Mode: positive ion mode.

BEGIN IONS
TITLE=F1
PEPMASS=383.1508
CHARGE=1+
70.0652 221 C4H8N+
127.0869 45
218.0839 30
219.0917 86 C15H11N2+
229.1546 52
231.0917 51 C16H11N2+
321.1133 224 C21H13N4+
322.1214 101
335.1287 37 C22H15N4+
336.1367 65 C22H16N4+•
337.1447 257 C22H17N4+
365.1395 445 C23H17N4O+
369.1340 64 C22H17N4O2+
383.1501 999 C23H19N4O2+ (precursor)
END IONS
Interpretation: Likely formula C23H18N4O2 ([M+H]+, ion C23H19N4O2+). Estimated probability 0.71. RT 290 s.

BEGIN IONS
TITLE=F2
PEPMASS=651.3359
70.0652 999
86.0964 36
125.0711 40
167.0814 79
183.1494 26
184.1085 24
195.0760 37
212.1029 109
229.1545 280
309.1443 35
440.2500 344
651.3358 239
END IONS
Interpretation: Tentative formulas, best first: C30H47N6O10+ (98% of fragment height). Low-mass fragments fit 167.0814 C8H11N2O2+, 70.0652 C4H8N+. Commonly read as 70.0652 (proline immonium), though other structures fit. RT 290 s.

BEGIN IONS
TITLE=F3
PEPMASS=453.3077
70.0652 941 C4H8N+
72.0808 92 C4H10N+
86.0964 54 C5H12N+
98.0965 250 C6H12N+
120.0809 58 C8H10N+
154.1590 397 C10H20N+
195.1492 234 C11H19N2O+
211.1803 295 C12H23N2O+
215.1391 331 C10H19N2O3+
223.1439 56 C12H19N2O2+
229.1546 68 C11H21N2O3+
239.1750 127 C13H23N2O2+
340.2242 74
453.3070 999 C23H41N4O5+ (precursor)
END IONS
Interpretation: Likely formula C23H40N4O5 ([M+H]+, ion C23H41N4O5+). A better scan would help confirm this. Estimated probability 0.88. RT 291 s.

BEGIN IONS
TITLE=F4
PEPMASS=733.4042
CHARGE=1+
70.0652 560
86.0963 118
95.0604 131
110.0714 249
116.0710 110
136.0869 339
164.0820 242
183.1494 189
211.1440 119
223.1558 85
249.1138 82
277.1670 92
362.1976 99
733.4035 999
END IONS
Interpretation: Low-mass fragments fit 136.0869 C7H10N3+, 116.0710 C5H10NO2+, 110.0714 C5H8N3+, 95.0604 C5H7N2+, 86.0963 C5H12N+, 70.0652 C4H8N+. Commonly read as 110.0714 (histidine immonium), 86.0963 (leucine or isoleucine immonium), 70.0652 (proline immonium), though other structures fit. RT 292 s.

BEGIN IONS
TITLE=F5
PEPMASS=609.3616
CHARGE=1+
70.0652 999 C4H8N+
72.0808 90 C4H10N+
86.0965 90 C5H12N+
116.0709 37
155.0816 29
183.1493 146 C10H19N2O+
211.1441 29
229.1546 67 C11H21N2O3+
238.1166 26
266.1135 156 C12H16N3O4+
326.2067 70 C16H28N3O4+
351.2028 108 C17H27N4O4+
478.2654 262 C23H36N5O6+
609.3600 246 C29H49N6O8+ (precursor)
END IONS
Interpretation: Ion formula probably C29H49N6O8+. Estimated probability 0.82. RT 292 s.

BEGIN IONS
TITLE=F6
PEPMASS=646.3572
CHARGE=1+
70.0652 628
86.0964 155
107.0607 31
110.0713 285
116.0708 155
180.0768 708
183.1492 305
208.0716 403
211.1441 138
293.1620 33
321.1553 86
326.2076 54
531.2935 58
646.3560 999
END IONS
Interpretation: Low-mass fragments fit 116.0708 C5H10NO2+, 110.0713 C5H8N3+, 86.0964 C5H12N+, 70.0652 C4H8N+. Commonly read as 110.0713 (histidine immonium), 86.0964 (leucine or isoleucine immonium), 70.0652 (proline immonium), though other structures fit. RT 293 s.

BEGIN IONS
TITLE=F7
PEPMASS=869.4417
70.0652 999 C4H8N+
72.0809 47 C4H10N+
84.0445 51 C4H6NO+
84.0810 56 C5H10N+
86.0965 49 C5H12N+
120.0809 60 C8H10N+
199.1080 117 C9H15N2O3+
217.1335 128 C13H17N2O+
227.1032 95
229.1188 74
344.1815 152 C15H26N3O6+
588.3021 151
752.3605 59 C37H50N7O10+
869.4437 347 C42H61N8O12+ (precursor)
END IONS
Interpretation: Likely formula C42H60N8O12 ([M+H]+, ion C42H61N8O12+). Estimated probability 0.71. RT 294 s.

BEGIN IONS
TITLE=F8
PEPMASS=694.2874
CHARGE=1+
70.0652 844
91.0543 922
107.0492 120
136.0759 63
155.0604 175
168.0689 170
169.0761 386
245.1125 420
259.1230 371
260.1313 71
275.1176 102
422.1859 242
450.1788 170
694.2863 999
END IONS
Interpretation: Low-mass fragments fit 136.0759 C8H10NO+, 107.0492 C7H7O+, 91.0543 C7H7+, 70.0652 C4H8N+. Commonly read as 91.0543 (benzyl or tropylium), 70.0652 (proline immonium), though other structures fit. RT 296 s.

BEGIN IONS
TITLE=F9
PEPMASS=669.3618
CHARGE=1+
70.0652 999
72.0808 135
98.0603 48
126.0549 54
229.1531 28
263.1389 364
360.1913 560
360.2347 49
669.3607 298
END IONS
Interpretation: Low-mass fragments fit 126.0549 C6H8NO2+, 72.0808 C4H10N+, 70.0652 C4H8N+. Commonly read as 70.0652 (proline immonium), though other structures fit. RT 301 s.

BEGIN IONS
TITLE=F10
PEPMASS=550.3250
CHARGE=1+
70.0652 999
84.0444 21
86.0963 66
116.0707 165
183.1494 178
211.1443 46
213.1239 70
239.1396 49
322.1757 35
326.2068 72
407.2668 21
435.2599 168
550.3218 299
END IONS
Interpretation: Low-mass fragments fit 116.0707 C5H10NO2+, 86.0963 C5H12N+, 70.0652 C4H8N+. Commonly read as 70.0652 (proline immonium), though other structures fit. RT 301 s.

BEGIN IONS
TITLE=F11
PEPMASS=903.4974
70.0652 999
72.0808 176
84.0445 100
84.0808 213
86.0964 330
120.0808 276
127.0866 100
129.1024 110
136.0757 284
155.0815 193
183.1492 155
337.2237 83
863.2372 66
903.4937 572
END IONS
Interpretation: Low-mass fragments fit 155.0815 C7H11N2O2+, 136.0757 C8H10NO+, 129.1024 C6H13N2O+, 127.0866 C6H11N2O+, 120.0808 C8H10N+, 86.0964 C5H12N+, 84.0808 C5H10N+, 84.0445 C4H6NO+, 72.0808 C4H10N+, 70.0652 C4H8N+. Commonly read as 136.0757 (tyrosine immonium), 120.0808 (phenylalanine immonium), 86.0964 (leucine or isoleucine immonium), though other structures fit. RT 304 s.

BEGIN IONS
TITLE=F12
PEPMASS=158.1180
56.0498 495 C3H6N+
69.0699 202 C5H9+
70.0652 96 C4H8N+
75.9354 369
86.0964 428 C5H12N+
93.9459 164
97.0077 210
102.0550 259 C4H8NO2+
112.1121 999 C7H14N+
116.9618 222
125.0025 347
130.0652 90
134.9723 435
158.1176 147 C8H16NO2+ (precursor)
END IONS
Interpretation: Likely formula C8H15NO2 ([M+H]+, ion C8H16NO2+). Estimated probability 0.80. RT 307 s.

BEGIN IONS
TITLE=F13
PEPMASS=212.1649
55.0545 209 C4H7+
67.0543 225 C5H7+
69.0700 564 C5H9+
81.0699 332 C6H9+
83.0856 454 C6H11+
93.0701 293 C7H9+
95.0855 144 C7H11+
97.0648 152 C6H9O+
107.0855 226 C8H11+
149.1325 584 C11H17+
166.1591 685 C11H20N+
167.1436 187 C11H19O+
197.0708 769
212.1645 999 C12H22NO2+ (precursor)
END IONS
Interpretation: Ion formula C12H22NO2+; adduct and structure open. Estimated probability 1.00. RT 308 s.
Possible structures (probability): azacyclotridecane-2,13-dione, O=C1CCCCCCCCCCC(=O)N1 as [M+H]+: 16% | 12-amino-12-oxododecanoic acid, NC(=O)CCCCCCCCCCC(=O)O as [M+H-H2O]+ (in silico): 9% | something else: 75%

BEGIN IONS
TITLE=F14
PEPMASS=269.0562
70.0653 76
71.0686 24
109.0762 130
110.0793 94
179.0603 195 C12H7N2+
194.0477 49
211.0499 58 C12H7N2O2+
212.0584 63 C12H8N2O2+•
223.0502 40 C13H7N2O2+
226.0369 31
242.1579 116
251.0444 123
251.2000 23
269.0556 999 C14H9N2O4+ (precursor)
END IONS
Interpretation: [M+H]+ of C14H8N2O4; best candidate, uncertain: Phenazine-1,6-dicarboxylic acid, O=C(O)c1cccc2nc3c(C(=O)O)cccc3nc12. Class: Diazanaphthalenes. Estimated probability 0.54. RT 308 s.
Possible structures for C14H8N2O4 [M+H]+ (probability): Phenazine-1,6-dicarboxylic acid, O=C(O)c1cccc2nc3c(C(=O)O)cccc3nc12: 54% | phenazine-1,9-dicarboxylic acid, O=C(O)c1cccc2nc3cccc(C(=O)O)c3nc12: 4% | 6-formyloxyphenazine-1-carboxylic acid, O=COc1cccc2nc3c(C(=O)O)cccc3nc12: 3% | something else: 39%

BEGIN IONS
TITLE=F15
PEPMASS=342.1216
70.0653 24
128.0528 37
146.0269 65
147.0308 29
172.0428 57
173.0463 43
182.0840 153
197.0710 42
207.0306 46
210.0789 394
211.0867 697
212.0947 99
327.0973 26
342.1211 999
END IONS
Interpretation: Tentative formulas, best first: C12H24NO8S+ (77% of fragment height). Precursor loses C5H8O4 to 210.0789. RT 309 s.

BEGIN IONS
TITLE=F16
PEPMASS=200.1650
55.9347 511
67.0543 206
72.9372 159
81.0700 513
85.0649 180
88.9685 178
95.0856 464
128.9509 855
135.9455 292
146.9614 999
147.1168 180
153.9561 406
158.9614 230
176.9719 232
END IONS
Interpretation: Ion formula probably C11H22NO2+. Some main peaks are unassigned, so the spectrum may be mixed. RT 310 s.

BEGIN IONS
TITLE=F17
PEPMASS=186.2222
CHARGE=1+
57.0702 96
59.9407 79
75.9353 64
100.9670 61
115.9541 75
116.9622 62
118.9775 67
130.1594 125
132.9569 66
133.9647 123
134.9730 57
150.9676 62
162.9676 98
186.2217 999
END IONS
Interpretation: Ion formula C12H28N+; adduct and structure open. RT 313 s.

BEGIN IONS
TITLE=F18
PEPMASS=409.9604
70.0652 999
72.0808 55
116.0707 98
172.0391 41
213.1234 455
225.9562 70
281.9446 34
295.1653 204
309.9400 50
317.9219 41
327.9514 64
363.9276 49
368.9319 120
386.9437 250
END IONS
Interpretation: Low-mass fragments fit 116.0707 C5H10NO2+, 72.0808 C4H10N+, 70.0652 C4H8N+. Commonly read as 70.0652 (proline immonium), though other structures fit. RT 316 s.

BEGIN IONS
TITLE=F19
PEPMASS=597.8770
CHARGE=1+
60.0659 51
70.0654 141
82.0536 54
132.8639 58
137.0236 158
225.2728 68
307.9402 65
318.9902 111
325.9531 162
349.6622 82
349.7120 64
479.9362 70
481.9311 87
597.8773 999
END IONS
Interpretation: Likely inorganic or metal-containing ion. A better scan would help confirm this. Estimated probability 0.78. RT 317 s.

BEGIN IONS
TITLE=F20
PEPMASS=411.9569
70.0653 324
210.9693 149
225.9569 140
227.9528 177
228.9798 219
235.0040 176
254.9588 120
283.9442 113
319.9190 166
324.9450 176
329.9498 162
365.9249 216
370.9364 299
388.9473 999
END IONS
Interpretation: Likely inorganic or metal-containing ion. Estimated probability 0.80. RT 317 s.

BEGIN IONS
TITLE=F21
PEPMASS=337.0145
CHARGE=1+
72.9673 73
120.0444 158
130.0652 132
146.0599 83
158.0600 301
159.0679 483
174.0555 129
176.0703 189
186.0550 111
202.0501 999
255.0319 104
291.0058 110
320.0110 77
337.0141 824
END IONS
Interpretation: Tentative formulas, best first: C15H11Cl2N2O3+ (83% of fragment height); C14H11ClN2O4P+ (87% of fragment height). Assuming C15H11Cl2N2O3+: peaks explained: 255.0319 C14H8ClN2O+, 202.0501 C11H8NO3+, 186.0550 C11H8NO2+, 176.0703 C10H10NO2+, 174.0555 C10H8NO2+, 158.0600 C10H8NO+, 146.0599 C9H8NO+, 130.0652 C9H8N+, 120.0444 C7H6NO+. RT 319 s.

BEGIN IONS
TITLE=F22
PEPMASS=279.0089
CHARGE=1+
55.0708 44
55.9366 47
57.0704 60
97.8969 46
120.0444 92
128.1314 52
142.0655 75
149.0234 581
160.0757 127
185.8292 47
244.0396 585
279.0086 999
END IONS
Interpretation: Low-mass fragments fit 57.0704 C4H9+. RT 321 s.

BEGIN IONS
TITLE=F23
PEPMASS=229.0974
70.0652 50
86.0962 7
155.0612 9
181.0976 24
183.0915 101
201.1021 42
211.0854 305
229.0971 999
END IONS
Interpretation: Ion formula C13H13N2O2+; adduct and structure open. RT 331 s.

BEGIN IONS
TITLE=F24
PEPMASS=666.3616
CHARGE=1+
70.0652 999 C4H8N+
109.0759 270 C6H9N2+
127.0869 145 C6H11N2O+
132.0808 277 C9H10N+
155.0813 172 C7H11N2O2+
183.1491 44 C10H19N2O+
201.1380 158 C13H17N2+
229.1331 73 C14H17N2O+
229.1542 404 C11H21N2O3+
257.1287 86 C15H17N2O2+
286.1756 49 C13H24N3O4+
383.2284 526 C18H31N4O5+
639.3469 66
666.3619 362 C34H48N7O7+ (precursor)
END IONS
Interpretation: Likely formula C34H47N7O7 ([M+H]+, ion C34H48N7O7+). Estimated probability 0.75. RT 331 s.

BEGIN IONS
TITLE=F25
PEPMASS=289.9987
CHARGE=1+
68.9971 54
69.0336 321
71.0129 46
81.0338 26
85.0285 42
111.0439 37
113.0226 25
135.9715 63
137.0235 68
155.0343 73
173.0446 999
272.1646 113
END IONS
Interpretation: Low-mass fragments fit 155.0343 C7H7O4+, 69.0336 C4H5O+. RT 339 s.

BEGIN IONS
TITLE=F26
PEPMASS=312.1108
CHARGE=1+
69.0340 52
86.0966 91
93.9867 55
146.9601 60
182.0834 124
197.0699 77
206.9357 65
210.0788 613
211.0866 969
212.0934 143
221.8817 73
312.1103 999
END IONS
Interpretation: Tentative formulas, best first: C14H19ClN3O3+ (61% of fragment height). Low-mass fragments fit 86.0966 C5H12N+, 69.0340 C4H5O+. RT 340 s.

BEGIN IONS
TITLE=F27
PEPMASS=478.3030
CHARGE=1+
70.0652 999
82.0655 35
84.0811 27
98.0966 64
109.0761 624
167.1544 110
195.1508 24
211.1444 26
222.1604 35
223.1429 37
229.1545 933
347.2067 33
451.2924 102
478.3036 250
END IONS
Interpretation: Tentative formulas, best first: C24H40N5O5+ (89% of fragment height). Precursor loses HCN to 451.2924. Low-mass fragments fit 167.1544 C10H19N2+, 109.0761 C6H9N2+, 98.0966 C6H12N+, 70.0652 C4H8N+. Commonly read as 70.0652 (proline immonium), though other structures fit. RT 347 s.

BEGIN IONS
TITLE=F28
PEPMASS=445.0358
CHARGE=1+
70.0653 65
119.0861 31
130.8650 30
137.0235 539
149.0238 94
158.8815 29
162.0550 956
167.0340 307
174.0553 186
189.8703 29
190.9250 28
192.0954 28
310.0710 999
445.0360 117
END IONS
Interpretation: Tentative formulas, best first: C14H18N2NaO9S2+ (82% of fragment height). Low-mass fragments fit 70.0653 C4H8N+. RT 349 s.

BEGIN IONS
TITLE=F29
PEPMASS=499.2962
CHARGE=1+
146.0601 24
159.0679 68
162.0552 27
172.0756 34
184.0760 64 C12H10NO+
185.0836 74
186.0917 26
198.0910 101 C13H12NO+
212.1047 21
224.1754 21
242.1538 999 C16H20NO+
258.1489 954 C16H20NO2+
258.1770 31
351.0810 21
END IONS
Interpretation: Ion formula probably C32H39N2O3+. Estimated probability 0.65. RT 349 s.

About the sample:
Sample origin: Pseudomonas aeruginosa
Acquired on: Q Exactive
Preparation in this study: Overnight LB cultures extracted with ethyl acetate then methanol, methanol, or ethanol; Q Exactive with Vanquish UHPLC, C18 column, positive mode, water/acetonitrile with 0.1% formic acid, data-dependent MS/MS.
Health: cystic fibrosis clinical isolate
Extract: ethanol
Medium: Lysogeny Broth (LB)
Strain: isolate VVP3
Material: culture
Title: P aeruginosa specialized metabolome
MassIVE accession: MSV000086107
